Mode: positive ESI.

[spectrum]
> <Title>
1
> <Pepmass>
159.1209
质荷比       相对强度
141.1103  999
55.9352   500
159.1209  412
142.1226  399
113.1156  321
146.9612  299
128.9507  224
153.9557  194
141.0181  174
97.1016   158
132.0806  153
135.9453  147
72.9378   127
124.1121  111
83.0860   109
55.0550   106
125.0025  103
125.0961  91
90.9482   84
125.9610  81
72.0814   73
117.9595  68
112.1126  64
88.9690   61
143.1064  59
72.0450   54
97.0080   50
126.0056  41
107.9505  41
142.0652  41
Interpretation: Ion formula probably C8H16NO2+. What was isolated is the M+1 isotope of that ion. Retention time: 4.9 min.

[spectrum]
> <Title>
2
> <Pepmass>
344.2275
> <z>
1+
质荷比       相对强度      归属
327.2007  999
89.0602   799       C4H9O2+ from *CCOCCO
133.0858  282       C6H13O3+ from *CCOCCOCCO
177.1117  91        C8H17O4+ from *CCOCCOCCOCCO
344.2279  88        C14H34NO8+ (precursor)
Interpretation: C14H30O8, seen as [M+NH4]+; assigned to heptaethylene glycol, OCCOCCOCCOCCOCCOCCOCCO. Likely class: Organooxygen compounds. Retention time: 5.0 min.
Ranked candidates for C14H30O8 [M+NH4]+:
  heptaethylene glycol, OCCOCCOCCOCCOCCOCCOCCO (0.94)
  not listed (0.06)

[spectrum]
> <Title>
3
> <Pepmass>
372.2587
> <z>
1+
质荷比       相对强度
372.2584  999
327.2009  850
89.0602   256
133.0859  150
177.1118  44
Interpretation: C16H38NO8+; most likely C16H34O8 as [M+NH4]+. No structure assigned. Retention time: 5.0 min.

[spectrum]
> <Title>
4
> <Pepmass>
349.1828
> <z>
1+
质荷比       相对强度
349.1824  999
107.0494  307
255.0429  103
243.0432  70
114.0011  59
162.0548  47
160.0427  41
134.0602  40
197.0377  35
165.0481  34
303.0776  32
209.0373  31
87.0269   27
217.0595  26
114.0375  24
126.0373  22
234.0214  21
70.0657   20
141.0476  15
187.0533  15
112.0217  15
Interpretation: Ion formula probably C14H30NaO8+. Another ion of the same compound would help confirm this. Retention time: 5.0 min.

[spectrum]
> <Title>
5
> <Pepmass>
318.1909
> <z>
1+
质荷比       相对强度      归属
318.1906  999       C15H28NO6+ (precursor)
85.0289   647       C4H5O2+
175.0963  229       C8H15O4+
157.0857  178       C8H13O3+
83.0861   165       C6H11+
60.0815   128       C3H10N+
111.0806  86        C7H11O+
259.1173  66
139.0754  59        C8H11O2+
144.1017  38        C7H14NO2+
55.0550   31        C4H7+
69.0705   30        C5H9+
Interpretation: A weak lead: CAR 8:1;O2, C15H27NO6, [M+H]+. Retention time: 5.0 min.

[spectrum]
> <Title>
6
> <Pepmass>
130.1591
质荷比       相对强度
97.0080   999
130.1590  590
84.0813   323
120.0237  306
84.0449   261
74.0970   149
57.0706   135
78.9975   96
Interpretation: Ion formula probably C8H20N+. Some main peaks are unassigned, so the spectrum may be mixed. Retention time: 5.0 min.

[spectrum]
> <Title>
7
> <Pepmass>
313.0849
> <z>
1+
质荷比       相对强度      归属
208.0423  999       C10H10NO2S+
166.0319  678       C8H8NOS+
140.0163  665       C6H6NOS+
313.0849  423       C13H17N2O5S+ (precursor)
271.0735  251
182.0267  247       C8H8NO2S+ from *Sc1cc(NC(C)=O)ccc1O
225.0688  195
295.0745  171
253.0631  70
194.0270  57        C9H8NO2S+
149.0053  57        C8H5OS+
162.0216  57
130.0497  51        C5H8NO3+ from *CC(NC(C)=O)C(=O)O
84.0449   46        C4H6NO+
184.0428  40        C8H10NO2S+ from *Sc1cc(NC(C)=O)ccc1O
Interpretation: Likely Acetaminophen mercapturate, CC(=O)Nc1ccc(O)c(SCC(NC(C)=O)C(=O)O)c1 (C13H16N2O5S, [M+H]+). Likely class: Carboxylic acids and derivatives. Retention time: 5.0 min.
Ranked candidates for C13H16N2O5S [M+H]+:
  Acetaminophen mercapturate, CC(=O)Nc1ccc(O)c(SCC(NC(C)=O)C(=O)O)c1 (0.75)
  not listed (0.25)

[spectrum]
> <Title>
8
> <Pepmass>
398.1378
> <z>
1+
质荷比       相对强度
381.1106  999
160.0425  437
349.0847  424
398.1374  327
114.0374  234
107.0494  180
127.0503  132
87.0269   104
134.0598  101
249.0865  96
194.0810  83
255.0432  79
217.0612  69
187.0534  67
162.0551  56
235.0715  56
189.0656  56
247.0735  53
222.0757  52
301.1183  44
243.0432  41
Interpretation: Ion formula C17H24N3O6S+; adduct and structure open. Retention time: 5.0 min.

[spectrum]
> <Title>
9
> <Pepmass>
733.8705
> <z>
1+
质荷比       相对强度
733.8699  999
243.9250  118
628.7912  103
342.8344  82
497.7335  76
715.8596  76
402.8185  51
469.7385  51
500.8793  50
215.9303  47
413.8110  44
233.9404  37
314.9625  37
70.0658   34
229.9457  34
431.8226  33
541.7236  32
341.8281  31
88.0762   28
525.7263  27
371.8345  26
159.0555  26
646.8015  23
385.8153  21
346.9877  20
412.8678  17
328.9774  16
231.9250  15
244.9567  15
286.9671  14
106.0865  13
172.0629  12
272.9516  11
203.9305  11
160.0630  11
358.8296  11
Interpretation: By mass alone: 106.0865 C4H12NO2+, 88.0762 C4H10NO+, 70.0658 C4H8N+. Retention time: 5.0 min.

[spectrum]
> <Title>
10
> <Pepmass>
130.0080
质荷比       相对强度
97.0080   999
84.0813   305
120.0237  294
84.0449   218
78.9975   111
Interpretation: Reads as aluminium adduct ion (AlC3H5NO3+). Retention time: 5.0 min.

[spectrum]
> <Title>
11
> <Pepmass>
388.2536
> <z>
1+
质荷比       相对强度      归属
371.2268  999
89.0601   745       C4H9O2+
388.2530  358       C16H38NO9+ (precursor)
133.0859  292       C6H13O3+
177.1122  67        C8H17O4+
Interpretation: Ion formula C16H38NO9+; adduct and structure open. Likely class: Organooxygen compounds. Retention time: 5.0 min.

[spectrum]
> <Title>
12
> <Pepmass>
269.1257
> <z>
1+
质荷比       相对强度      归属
210.0522  999       C11H9NNaO2+ (C3H9N lost)
269.1254  785       C14H18N2NaO2+ (precursor)
182.0575  480       C10H9NNaO+ (C4H9NO lost)
251.1993  41
Interpretation: Likely Hypaphorine, C[N+](C)(C)C(Cc1c[nH]c2ccccc12)C(=O)O (C14H18N2O2, [M+Na]+). Retention time: 5.0 min.
Ranked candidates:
  Hypaphorine, C[N+](C)(C)C(Cc1c[nH]c2ccccc12)C(=O)O as [M+Na]+ (0.80)
  3-(1H-indol-3-yl)-2-(propylamino)propanoic acid, CCCNC(Cc1c[nH]c2ccccc12)C(=O)O as [M+Na]+ (0.07)
  not listed (0.13)

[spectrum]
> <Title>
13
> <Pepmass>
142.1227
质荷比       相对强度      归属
142.1225  999       C8H16NO+ (precursor)
55.0550   129       C4H7+ (C4H9NO lost)
120.0236  108
124.1121  99        C8H14N+ (H2O lost)
97.1016   93        C7H13+ (CH3NO lost)
83.0860   66        C6H11+ (C2H5NO lost)
125.0962  52        C8H13O+ (NH3 lost)
55.0186   45        C3H3O+ (C5H13N lost)
72.9376   35
69.0340   34        C4H5O+ (C4H11N lost)
57.0706   34        C4H9+ (C4H7NO lost)
97.0079   32
107.0859  26        C8H11+ (H2O + NH3 lost)
69.0704   26        C5H9+ (C3H7NO lost)
68.0500   25        C4H6N+ (C4H10O lost)
96.0811   24        C6H10N+ (C2H6O lost)
118.9680  19
68.0389   19
56.9429   18
114.0915  18        C6H12NO+ (C2H4 lost)
82.0657   17        C5H8N+ (C3H8O lost)
90.9481   17
113.9639  16
72.0813   15        C4H10N+ (C4H6O lost)
131.9745  14
70.0657   14        C4H8N+ (C4H8O lost)
59.0611   13
97.1076   12
70.0292   11        C3H4NO+ (C5H12 lost)
83.0493   11        C5H7O+ (C3H9N lost)
60.0450   11        C2H6NO+ (C6H10 lost)
66.0755   10
67.0549   10        C5H7+ (C3H9NO lost)
81.0706   9         C6H9+ (C2H7NO lost)
Interpretation: [M+H-H2O]+ of C8H17NO2; a weak lead is Pregabalin, CC(C)CC(CN)CC(=O)O or something close to it. Retention time: 5.0 min.
Ranked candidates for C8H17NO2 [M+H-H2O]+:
  Pregabalin, CC(C)CC(CN)CC(=O)O (0.49)
  3-(aminomethyl)-4-methylhexanoic acid, CCC(C)C(CN)CC(=O)O (0.06)
  5-aminooctanoic acid, CCCC(N)CCCC(=O)O (0.03)
  3-(aminomethyl)heptanoic acid, CCCCC(CN)CC(=O)O (0.03)
  not listed (0.39)

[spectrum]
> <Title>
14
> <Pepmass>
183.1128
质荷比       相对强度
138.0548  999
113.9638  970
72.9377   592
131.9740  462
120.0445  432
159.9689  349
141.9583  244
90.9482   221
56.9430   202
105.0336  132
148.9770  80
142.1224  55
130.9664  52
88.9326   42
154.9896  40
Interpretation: Ion formula probably C9H15N2O2+. Another ion of the same compound would help confirm this. Some main peaks are unassigned, so the spectrum may be mixed. Retention time: 5.1 min.

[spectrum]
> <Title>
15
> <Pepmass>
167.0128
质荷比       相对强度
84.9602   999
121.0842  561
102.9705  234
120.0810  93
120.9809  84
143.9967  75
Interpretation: Likely inorganic or metal-containing ion. A better scan would help confirm this. Retention time: 5.1 min.

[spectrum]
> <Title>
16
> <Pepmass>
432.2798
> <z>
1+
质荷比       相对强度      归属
89.0601   999       C4H9O2+ from *CCOCCO
432.2792  905       C18H42NO10+ (precursor)
415.2526  899
133.0857  322       C6H13O3+ from *CCOCCOCCO
87.0444   55        C4H7O2+
177.1113  53
Interpretation: Likely Nonaethylene glycol, OCCOCCOCCOCCOCCOCCOCCOCCOCCO (C18H38O10, [M+NH4]+). Likely class: Organooxygen compounds. Retention time: 5.1 min.
Ranked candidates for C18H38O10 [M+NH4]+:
  Nonaethylene glycol, OCCOCCOCCOCCOCCOCCOCCOCCOCCO (0.86)
  not listed (0.14)

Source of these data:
Species: Homo sapiens
Study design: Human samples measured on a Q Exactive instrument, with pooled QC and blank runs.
Method: Q Exactive
Study: data grenoble-08-06-2020-blabla
Keywords: chu
Repository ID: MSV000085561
